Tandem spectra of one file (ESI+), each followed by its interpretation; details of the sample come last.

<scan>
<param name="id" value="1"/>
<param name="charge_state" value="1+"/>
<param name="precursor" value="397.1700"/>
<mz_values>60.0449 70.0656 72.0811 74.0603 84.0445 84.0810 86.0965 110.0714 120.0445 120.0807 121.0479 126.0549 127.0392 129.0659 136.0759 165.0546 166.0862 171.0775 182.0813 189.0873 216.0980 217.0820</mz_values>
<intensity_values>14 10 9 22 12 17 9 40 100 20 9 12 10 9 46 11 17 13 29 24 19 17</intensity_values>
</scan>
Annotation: Ion C15H26N4NaO7+, likely [M+Na]+ of C15H26N4O7; structure open. Another ion of the same compound would help confirm this. Observed at 0.5 min.
Assigned peaks: m/z 60.0449 C2H6NO+; m/z 70.0656 C4H8N+; m/z 72.0811 C4H10N+; m/z 74.0603 C3H8NO+; m/z 84.0445 C4H6NO+; m/z 84.0810 C5H10N+; m/z 86.0965 C5H12N+; m/z 110.0714 C5H8N3+; m/z 120.0445 C7H6NO+; m/z 120.0807 C8H10N+; m/z 126.0549 C6H8NO2+; m/z 127.0392 C6H7O3+; m/z 129.0659 C5H9N2O2+; m/z 136.0759 C8H10NO+; m/z 165.0546 C9H9O3+; m/z 166.0862 C9H12NO2+; m/z 182.0813 C9H12NO3+; m/z 189.0873 C7H13N2O4+; m/z 216.0980 C8H14N3O4+; m/z 217.0820 C8H13N2O5+

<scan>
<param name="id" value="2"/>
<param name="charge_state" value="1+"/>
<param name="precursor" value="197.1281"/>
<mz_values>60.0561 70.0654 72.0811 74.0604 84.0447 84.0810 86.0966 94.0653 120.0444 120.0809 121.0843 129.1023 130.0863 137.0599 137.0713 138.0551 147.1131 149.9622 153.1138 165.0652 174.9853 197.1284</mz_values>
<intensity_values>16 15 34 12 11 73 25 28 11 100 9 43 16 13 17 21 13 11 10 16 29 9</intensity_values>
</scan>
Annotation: Best ion formula, uncertain: C10H17N2O2+. Observed at 0.6 min.
Assigned peaks: m/z 70.0654 C4H8N+; m/z 72.0811 C4H10N+; m/z 74.0604 C3H8NO+; m/z 84.0447 C4H6NO+; m/z 84.0810 C5H10N+; m/z 86.0966 C5H12N+; m/z 94.0653 C6H8N+; m/z 120.0444 C7H6NO+; m/z 120.0809 C8H10N+; m/z 129.1023 C6H13N2O+; m/z 130.0863 C6H12NO2+; m/z 137.0599 C8H9O2+; m/z 137.0713 C7H9N2O+; m/z 138.0551 C7H8NO2+; m/z 147.1131 C6H15N2O2+; m/z 197.1284 C10H17N2O2+ (precursor)

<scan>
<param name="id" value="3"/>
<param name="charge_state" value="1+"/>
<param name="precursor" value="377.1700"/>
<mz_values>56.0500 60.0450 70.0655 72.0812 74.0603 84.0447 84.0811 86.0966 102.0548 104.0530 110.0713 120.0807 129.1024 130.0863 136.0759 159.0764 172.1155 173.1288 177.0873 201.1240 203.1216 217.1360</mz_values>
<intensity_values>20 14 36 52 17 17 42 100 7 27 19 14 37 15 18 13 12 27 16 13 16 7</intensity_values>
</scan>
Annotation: Small ions: 159.0764 C6H11N2O3+, 120.0807 C8H10N+, 102.0548 C4H8NO2+, 86.0966 C5H12N+, 84.0811 C5H10N+, 84.0447 C4H6NO+, 74.0603 C3H8NO+, 72.0812 C4H10N+, 70.0655 C4H8N+, 60.0450 C2H6NO+, 56.0500 C3H6N+. Often a marker: 86.0966 (leucine or isoleucine immonium), 84.0811 (lysine or pipecolate immonium), 84.0447 (glutamate or glutamine fragment); isomers are possible. Ranked ion formulas (unconfirmed): C19H25N2O6+, score 0.28. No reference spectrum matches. Observed at 0.6 min.

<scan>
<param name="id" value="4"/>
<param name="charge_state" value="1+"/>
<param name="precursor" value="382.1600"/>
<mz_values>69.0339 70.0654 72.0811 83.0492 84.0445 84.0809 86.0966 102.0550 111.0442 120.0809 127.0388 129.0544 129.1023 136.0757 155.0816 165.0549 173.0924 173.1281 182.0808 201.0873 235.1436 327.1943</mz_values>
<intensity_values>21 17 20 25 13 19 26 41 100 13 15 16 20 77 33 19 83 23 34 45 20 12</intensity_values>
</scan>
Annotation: [M+H]+ of C17H23N3O7; a weak lead is Ala-Glu-Tyr, CC(N)C(=O)NC(CCC(=O)O)C(=O)NC(Cc1ccc(O)cc1)C(=O)O or something close to it. Observed at 0.7 min.
Ranked candidates for C17H23N3O7 [M+H]+: Ala-Glu-Tyr, CC(N)C(=O)NC(CCC(=O)O)C(=O)NC(Cc1ccc(O)cc1)C(=O)O, p=10%; not listed, p=90%
Assigned peaks: m/z 69.0339 C4H5O+; m/z 70.0654 C4H8N+; m/z 72.0811 C4H10N+; m/z 83.0492 C5H7O+; m/z 84.0445 C4H6NO+; m/z 84.0809 C5H10N+; m/z 86.0966 C5H12N+; m/z 102.0550 C4H8NO2+; m/z 111.0442 C6H7O2+; m/z 120.0809 C8H10N+; m/z 127.0388 C6H7O3+; m/z 129.0544 C6H9O3+; m/z 129.1023 C6H13N2O+; m/z 136.0757 C8H10NO+; m/z 155.0816 C7H11N2O2+; m/z 165.0549 C9H9O3+; m/z 173.0924 C7H13N2O3+; m/z 173.1281 C8H17N2O2+; m/z 182.0808 C9H12NO3+; m/z 201.0873 C8H13N2O4+; m/z 235.1436 C13H19N2O2+

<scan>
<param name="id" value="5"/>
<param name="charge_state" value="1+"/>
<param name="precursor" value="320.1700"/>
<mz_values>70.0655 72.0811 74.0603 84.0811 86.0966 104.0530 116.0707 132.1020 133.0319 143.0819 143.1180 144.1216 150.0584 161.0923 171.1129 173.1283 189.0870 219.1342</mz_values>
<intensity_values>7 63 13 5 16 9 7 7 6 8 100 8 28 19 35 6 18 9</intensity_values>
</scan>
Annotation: Small ions: 116.0707 C5H10NO2+, 86.0966 C5H12N+, 84.0811 C5H10N+, 74.0603 C3H8NO+, 72.0811 C4H10N+, 70.0655 C4H8N+. Often a marker: 86.0966 (leucine or isoleucine immonium); isomers are possible. No confident formula. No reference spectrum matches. Observed at 1.0 min.

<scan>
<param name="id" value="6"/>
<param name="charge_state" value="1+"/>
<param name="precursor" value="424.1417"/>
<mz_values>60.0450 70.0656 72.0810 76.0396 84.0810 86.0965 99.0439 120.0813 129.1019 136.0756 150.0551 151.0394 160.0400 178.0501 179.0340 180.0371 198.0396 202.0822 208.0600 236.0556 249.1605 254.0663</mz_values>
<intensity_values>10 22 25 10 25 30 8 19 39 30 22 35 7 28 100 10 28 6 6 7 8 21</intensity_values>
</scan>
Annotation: Best ion formula, uncertain: C16H26NO12+. Observed at 1.2 min.
Assigned peaks: m/z 60.0450 C2H6NO+; m/z 70.0656 C4H8N+; m/z 72.0810 C4H10N+; m/z 76.0396 C2H6NO2+; m/z 84.0810 C5H10N+; m/z 86.0965 C5H12N+; m/z 99.0439 C5H7O2+; m/z 120.0813 C8H10N+; m/z 136.0756 C8H10NO+; m/z 150.0551 C8H8NO2+; m/z 151.0394 C8H7O3+; m/z 160.0400 C9H6NO2+; m/z 178.0501 C9H8NO3+; m/z 179.0340 C9H7O4+; m/z 198.0396 C8H8NO5+; m/z 208.0600 C10H10NO4+

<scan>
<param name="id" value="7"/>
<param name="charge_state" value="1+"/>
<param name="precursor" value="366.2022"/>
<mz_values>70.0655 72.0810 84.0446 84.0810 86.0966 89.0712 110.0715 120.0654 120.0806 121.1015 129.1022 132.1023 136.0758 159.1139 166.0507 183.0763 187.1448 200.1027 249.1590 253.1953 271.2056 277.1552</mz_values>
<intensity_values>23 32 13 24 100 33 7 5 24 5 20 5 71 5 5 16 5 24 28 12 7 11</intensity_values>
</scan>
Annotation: [M+H]+ of C18H27N3O5; a weak lead is Tyr-Ile-Ala, CCC(C)C(NC(=O)C(N)Cc1ccc(O)cc1)C(=O)NC(C)C(=O)O or something close to it. Observed at 1.4 min.
Assigned peaks: m/z 70.0655 C4H8N+; m/z 72.0810 C4H10N+; m/z 84.0446 C4H6NO+; m/z 84.0810 C5H10N+; m/z 86.0966 C5H12N+; m/z 89.0712 C3H9N2O+; m/z 110.0715 C5H8N3+; m/z 120.0654 C4H10NO3+; m/z 120.0806 C8H10N+; m/z 121.1015 C9H13+; m/z 129.1022 C6H13N2O+; m/z 132.1023 C6H14NO2+; m/z 136.0758 C8H10NO+; m/z 159.1139 C7H15N2O2+; m/z 166.0507 C8H8NO3+; m/z 183.0763 C8H11N2O3+; m/z 187.1448 C9H19N2O2+; m/z 200.1027 C8H14N3O3+; m/z 249.1590 C14H21N2O2+; m/z 277.1552 C15H21N2O3+

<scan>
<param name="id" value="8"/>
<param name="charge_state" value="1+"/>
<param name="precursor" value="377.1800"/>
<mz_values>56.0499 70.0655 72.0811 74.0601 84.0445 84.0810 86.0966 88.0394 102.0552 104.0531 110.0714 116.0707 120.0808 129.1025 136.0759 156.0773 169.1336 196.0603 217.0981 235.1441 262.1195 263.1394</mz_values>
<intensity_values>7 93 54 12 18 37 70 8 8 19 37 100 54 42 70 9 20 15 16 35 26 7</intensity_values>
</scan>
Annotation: Small ions: 120.0808 C8H10N+, 116.0707 C5H10NO2+, 102.0552 C4H8NO2+, 88.0394 C3H6NO2+, 86.0966 C5H12N+, 84.0810 C5H10N+, 84.0445 C4H6NO+, 74.0601 C3H8NO+, 72.0811 C4H10N+, 70.0655 C4H8N+, 56.0499 C3H6N+. Often a marker: 120.0808 (phenylalanine immonium), 86.0966 (leucine or isoleucine immonium), 84.0810 (lysine or pipecolate immonium); isomers are possible. No confident formula. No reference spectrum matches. Observed at 1.6 min.

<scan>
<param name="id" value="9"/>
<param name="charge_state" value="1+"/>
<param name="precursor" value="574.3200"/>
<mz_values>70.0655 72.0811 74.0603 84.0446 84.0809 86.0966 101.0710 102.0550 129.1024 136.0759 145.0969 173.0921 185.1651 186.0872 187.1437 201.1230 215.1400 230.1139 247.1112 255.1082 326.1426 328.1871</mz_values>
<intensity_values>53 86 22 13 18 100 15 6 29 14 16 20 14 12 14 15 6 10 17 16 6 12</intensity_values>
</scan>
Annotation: Best ion formula, uncertain: C24H44N7O9+. Another ion of the same compound would help confirm this. Observed at 1.9 min.
Assigned peaks: m/z 70.0655 C4H8N+; m/z 72.0811 C4H10N+; m/z 74.0603 C3H8NO+; m/z 84.0446 C4H6NO+; m/z 84.0809 C5H10N+; m/z 86.0966 C5H12N+; m/z 101.0710 C4H9N2O+; m/z 102.0550 C4H8NO2+; m/z 129.1024 C6H13N2O+; m/z 136.0759 C8H10NO+; m/z 145.0969 C6H13N2O2+; m/z 173.0921 C7H13N2O3+; m/z 185.1651 C10H21N2O+; m/z 186.0872 C7H12N3O3+; m/z 187.1437 C9H19N2O2+; m/z 201.1230 C9H17N2O3+; m/z 215.1400 C10H19N2O3+; m/z 247.1112 C18H15O+; m/z 326.1426 C8H20N7O7+; m/z 328.1871 C15H26N3O5+

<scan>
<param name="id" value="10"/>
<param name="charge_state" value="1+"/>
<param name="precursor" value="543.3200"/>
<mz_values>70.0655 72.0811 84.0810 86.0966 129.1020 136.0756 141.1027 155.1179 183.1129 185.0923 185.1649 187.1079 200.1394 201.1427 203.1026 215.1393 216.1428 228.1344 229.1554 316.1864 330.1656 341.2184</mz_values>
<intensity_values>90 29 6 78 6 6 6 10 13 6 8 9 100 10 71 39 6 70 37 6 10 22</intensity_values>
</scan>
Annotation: Small ions: 141.1027 C7H13N2O+, 86.0966 C5H12N+, 84.0810 C5H10N+, 72.0811 C4H10N+, 70.0655 C4H8N+. Often a marker: 86.0966 (leucine or isoleucine immonium), 70.0655 (proline immonium); isomers are possible. No confident formula. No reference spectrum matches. Observed at 2.2 min.

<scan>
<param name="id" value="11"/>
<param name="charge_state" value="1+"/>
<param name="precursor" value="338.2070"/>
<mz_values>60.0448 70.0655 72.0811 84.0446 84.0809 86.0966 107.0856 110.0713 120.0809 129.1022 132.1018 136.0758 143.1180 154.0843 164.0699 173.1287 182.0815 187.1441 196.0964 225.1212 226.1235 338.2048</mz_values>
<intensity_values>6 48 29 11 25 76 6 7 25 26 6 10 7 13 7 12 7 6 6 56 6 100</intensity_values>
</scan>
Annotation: Small ions: 120.0809 C8H10N+, 107.0856 C8H11+, 86.0966 C5H12N+, 84.0809 C5H10N+, 84.0446 C4H6NO+, 72.0811 C4H10N+, 70.0655 C4H8N+, 60.0448 C2H6NO+. Often a marker: 120.0809 (phenylalanine immonium), 86.0966 (leucine or isoleucine immonium), 84.0809 (lysine or pipecolate immonium); isomers are possible. No confident formula. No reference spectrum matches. Observed at 2.2 min.

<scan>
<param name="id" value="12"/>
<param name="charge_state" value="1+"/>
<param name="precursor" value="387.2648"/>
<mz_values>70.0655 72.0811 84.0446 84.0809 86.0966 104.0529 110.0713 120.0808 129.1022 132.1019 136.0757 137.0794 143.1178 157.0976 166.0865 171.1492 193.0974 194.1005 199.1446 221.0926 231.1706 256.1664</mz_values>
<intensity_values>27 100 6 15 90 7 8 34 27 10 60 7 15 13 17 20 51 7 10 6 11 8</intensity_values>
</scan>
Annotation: Small ions: 120.0808 C8H10N+, 86.0966 C5H12N+, 84.0809 C5H10N+, 84.0446 C4H6NO+, 72.0811 C4H10N+, 70.0655 C4H8N+. Often a marker: 120.0808 (phenylalanine immonium), 86.0966 (leucine or isoleucine immonium), 70.0655 (proline immonium); isomers are possible. Ranked ion formulas (unconfirmed): C23H35N2O3+, score 0.46. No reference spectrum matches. Observed at 2.2 min.

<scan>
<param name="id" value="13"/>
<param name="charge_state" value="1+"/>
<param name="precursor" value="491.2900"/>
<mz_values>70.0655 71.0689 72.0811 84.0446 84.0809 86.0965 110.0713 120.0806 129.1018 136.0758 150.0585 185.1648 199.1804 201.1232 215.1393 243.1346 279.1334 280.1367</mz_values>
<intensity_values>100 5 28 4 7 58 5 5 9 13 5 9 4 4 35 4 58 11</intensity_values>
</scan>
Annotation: Best ion formula, uncertain: C25H39N4O6+. This scan alone may not settle the call. Observed at 2.2 min.
Assigned peaks: m/z 70.0655 C4H8N+; m/z 72.0811 C4H10N+; m/z 84.0446 C4H6NO+; m/z 84.0809 C5H10N+; m/z 86.0965 C5H12N+; m/z 110.0713 C5H8N3+; m/z 120.0806 C8H10N+; m/z 129.1018 C6H13N2O+; m/z 136.0758 C8H10NO+; m/z 185.1648 C10H21N2O+; m/z 199.1804 C11H23N2O+; m/z 201.1232 C9H17N2O3+; m/z 215.1393 C10H19N2O3+; m/z 243.1346 C11H19N2O4+; m/z 279.1334 C14H19N2O4+

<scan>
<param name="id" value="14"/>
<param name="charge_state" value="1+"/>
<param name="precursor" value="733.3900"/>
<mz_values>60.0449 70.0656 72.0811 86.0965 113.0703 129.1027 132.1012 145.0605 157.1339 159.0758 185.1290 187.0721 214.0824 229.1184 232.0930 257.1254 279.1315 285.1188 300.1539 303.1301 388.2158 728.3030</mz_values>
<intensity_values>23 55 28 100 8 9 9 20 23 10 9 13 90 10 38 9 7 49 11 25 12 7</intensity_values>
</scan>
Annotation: Small ions: 159.0758 C6H11N2O3+, 157.1339 C8H17N2O+, 145.0605 C5H9N2O3+, 129.1027 C6H13N2O+, 113.0703 C5H9N2O+, 86.0965 C5H12N+, 72.0811 C4H10N+, 70.0656 C4H8N+, 60.0449 C2H6NO+. Often a marker: 86.0965 (leucine or isoleucine immonium), 70.0656 (proline immonium); isomers are possible. No confident formula. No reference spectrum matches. Observed at 2.3 min.

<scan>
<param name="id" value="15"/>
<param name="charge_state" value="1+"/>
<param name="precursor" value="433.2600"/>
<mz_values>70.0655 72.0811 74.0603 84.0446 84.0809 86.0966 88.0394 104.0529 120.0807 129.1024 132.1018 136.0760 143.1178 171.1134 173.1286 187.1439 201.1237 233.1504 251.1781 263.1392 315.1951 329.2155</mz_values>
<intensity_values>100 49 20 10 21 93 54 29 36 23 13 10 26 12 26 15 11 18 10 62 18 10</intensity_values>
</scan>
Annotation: Small ions: 120.0807 C8H10N+, 88.0394 C3H6NO2+, 86.0966 C5H12N+, 84.0809 C5H10N+, 84.0446 C4H6NO+, 74.0603 C3H8NO+, 72.0811 C4H10N+, 70.0655 C4H8N+. Often a marker: 120.0807 (phenylalanine immonium), 86.0966 (leucine or isoleucine immonium), 84.0809 (lysine or pipecolate immonium); isomers are possible. No confident formula. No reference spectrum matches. Observed at 2.4 min.

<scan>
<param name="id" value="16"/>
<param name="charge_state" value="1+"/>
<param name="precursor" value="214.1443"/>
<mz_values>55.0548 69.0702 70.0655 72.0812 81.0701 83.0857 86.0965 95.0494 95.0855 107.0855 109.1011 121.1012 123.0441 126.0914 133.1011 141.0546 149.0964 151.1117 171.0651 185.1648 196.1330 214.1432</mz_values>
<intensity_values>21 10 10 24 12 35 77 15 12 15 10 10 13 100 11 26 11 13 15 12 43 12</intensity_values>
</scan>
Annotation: Composition C11H20NO3+; not identified further. This scan alone may not settle the call. Observed at 2.4 min.
Assigned peaks: m/z 55.0548 C4H7+; m/z 69.0702 C5H9+; m/z 70.0655 C4H8N+; m/z 72.0812 C4H10N+; m/z 81.0701 C6H9+; m/z 83.0857 C6H11+; m/z 86.0965 C5H12N+; m/z 95.0494 C6H7O+; m/z 95.0855 C7H11+; m/z 107.0855 C8H11+; m/z 109.1011 C8H13+; m/z 121.1012 C9H13+; m/z 126.0914 C7H12NO+; m/z 133.1011 C10H13+; m/z 141.0546 C7H9O3+; m/z 149.0964 C10H13O+; m/z 151.1117 C10H15O+; m/z 196.1330 C11H18NO2+; m/z 214.1432 C11H20NO3+ (precursor)

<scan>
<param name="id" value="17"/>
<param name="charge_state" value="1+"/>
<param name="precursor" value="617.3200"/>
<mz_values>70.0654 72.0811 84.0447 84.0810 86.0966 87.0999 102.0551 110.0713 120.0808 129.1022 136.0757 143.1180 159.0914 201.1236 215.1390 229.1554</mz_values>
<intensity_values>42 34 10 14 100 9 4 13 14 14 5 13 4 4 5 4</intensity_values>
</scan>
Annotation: Small ions: 120.0808 C8H10N+, 86.0966 C5H12N+, 84.0810 C5H10N+, 84.0447 C4H6NO+, 72.0811 C4H10N+, 70.0654 C4H8N+. Often a marker: 86.0966 (leucine or isoleucine immonium), 70.0654 (proline immonium); isomers are possible. No confident formula. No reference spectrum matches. Observed at 2.4 min.

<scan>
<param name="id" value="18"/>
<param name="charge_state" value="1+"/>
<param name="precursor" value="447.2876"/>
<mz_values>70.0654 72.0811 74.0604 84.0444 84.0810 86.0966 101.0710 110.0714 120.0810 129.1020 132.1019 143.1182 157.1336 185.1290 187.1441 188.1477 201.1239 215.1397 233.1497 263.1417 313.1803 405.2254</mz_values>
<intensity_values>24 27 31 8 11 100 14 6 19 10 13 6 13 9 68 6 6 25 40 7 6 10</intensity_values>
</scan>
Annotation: Small ions: 143.1182 C7H15N2O+, 120.0810 C8H10N+, 101.0710 C4H9N2O+, 86.0966 C5H12N+, 84.0810 C5H10N+, 84.0444 C4H6NO+, 74.0604 C3H8NO+, 72.0811 C4H10N+, 70.0654 C4H8N+. Often a marker: 120.0810 (phenylalanine immonium), 86.0966 (leucine or isoleucine immonium), 70.0654 (proline immonium); isomers are possible. No confident formula. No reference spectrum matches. Observed at 2.4 min.

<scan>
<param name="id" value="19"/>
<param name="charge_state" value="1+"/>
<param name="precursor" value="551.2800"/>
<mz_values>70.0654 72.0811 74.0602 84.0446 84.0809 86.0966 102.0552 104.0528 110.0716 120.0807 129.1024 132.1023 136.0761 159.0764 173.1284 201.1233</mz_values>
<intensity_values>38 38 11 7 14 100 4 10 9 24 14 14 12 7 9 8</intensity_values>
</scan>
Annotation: Small ions: 159.0764 C6H11N2O3+, 136.0761 C8H10NO+, 132.1023 C6H14NO2+, 120.0807 C8H10N+, 86.0966 C5H12N+, 84.0809 C5H10N+, 84.0446 C4H6NO+, 74.0602 C3H8NO+, 72.0811 C4H10N+, 70.0654 C4H8N+. Often a marker: 120.0807 (phenylalanine immonium), 86.0966 (leucine or isoleucine immonium), 70.0654 (proline immonium); isomers are possible. No confident formula. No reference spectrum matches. Observed at 2.5 min.

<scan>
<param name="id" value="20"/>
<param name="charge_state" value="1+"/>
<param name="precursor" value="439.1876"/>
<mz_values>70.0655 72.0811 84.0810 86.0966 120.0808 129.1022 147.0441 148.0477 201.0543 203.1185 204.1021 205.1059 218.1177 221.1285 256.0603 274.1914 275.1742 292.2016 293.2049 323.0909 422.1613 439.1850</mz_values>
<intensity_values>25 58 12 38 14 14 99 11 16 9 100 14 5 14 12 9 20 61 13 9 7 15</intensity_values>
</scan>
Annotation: Ion C24H27N2O6+, likely [M+H]+ of C24H26N2O6; structure open. This scan alone may not settle the call. Observed at 2.5 min.
Assigned peaks: m/z 70.0655 C4H8N+; m/z 72.0811 C4H10N+; m/z 84.0810 C5H10N+; m/z 86.0966 C5H12N+; m/z 120.0808 C8H10N+; m/z 129.1022 C6H13N2O+; m/z 147.0441 C9H7O2+; m/z 201.0543 C12H9O3+; m/z 203.1185 C12H15N2O+; m/z 204.1021 C12H14NO2+; m/z 218.1177 C13H16NO2+; m/z 221.1285 C12H17N2O2+; m/z 256.0603 C14H10NO4+; m/z 275.1742 C16H23N2O2+; m/z 323.0909 C19H15O5+; m/z 422.1613 C24H24NO6+; m/z 439.1850 C24H27N2O6+ (precursor)

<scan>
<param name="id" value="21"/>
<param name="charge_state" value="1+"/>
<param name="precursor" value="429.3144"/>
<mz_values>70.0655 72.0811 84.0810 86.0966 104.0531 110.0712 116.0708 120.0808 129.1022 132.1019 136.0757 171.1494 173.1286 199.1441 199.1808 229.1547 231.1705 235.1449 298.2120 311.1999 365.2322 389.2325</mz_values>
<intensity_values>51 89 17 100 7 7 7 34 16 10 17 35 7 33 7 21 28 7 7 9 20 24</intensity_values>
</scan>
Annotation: Small ions: 120.0808 C8H10N+, 116.0708 C5H10NO2+, 86.0966 C5H12N+, 84.0810 C5H10N+, 72.0811 C4H10N+, 70.0655 C4H8N+. Often a marker: 120.0808 (phenylalanine immonium), 86.0966 (leucine or isoleucine immonium), 84.0810 (lysine or pipecolate immonium); isomers are possible. Ranked ion formulas (unconfirmed): C23H45N2O3S+, score 0.25. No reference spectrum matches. Observed at 2.5 min.

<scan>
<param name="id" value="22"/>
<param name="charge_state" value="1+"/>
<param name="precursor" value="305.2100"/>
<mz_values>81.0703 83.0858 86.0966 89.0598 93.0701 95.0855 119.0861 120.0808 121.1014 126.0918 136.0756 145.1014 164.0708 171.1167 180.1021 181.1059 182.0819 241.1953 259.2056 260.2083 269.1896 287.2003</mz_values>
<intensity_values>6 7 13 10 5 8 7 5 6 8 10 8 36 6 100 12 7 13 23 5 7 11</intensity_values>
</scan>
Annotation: Precursor loses H2O to 287.2003, CH2O2 to 259.2056, CH2O2 + H2O to 241.1953. Small ions: 171.1167 C13H15+, 145.1014 C11H13+, 126.0918 C7H12NO+, 121.1014 C9H13+, 119.0861 C9H11+, 95.0855 C7H11+, 93.0701 C7H9+, 89.0598 C4H9O2+, 86.0966 C5H12N+, 83.0858 C6H11+, 81.0703 C6H9+. No confident formula. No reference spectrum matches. Observed at 2.5 min.

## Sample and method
Sample origin: Rattus norvegicus
Mass spectrometer: Q Exactive
Material: feces
Dataset: ONR RatStudy
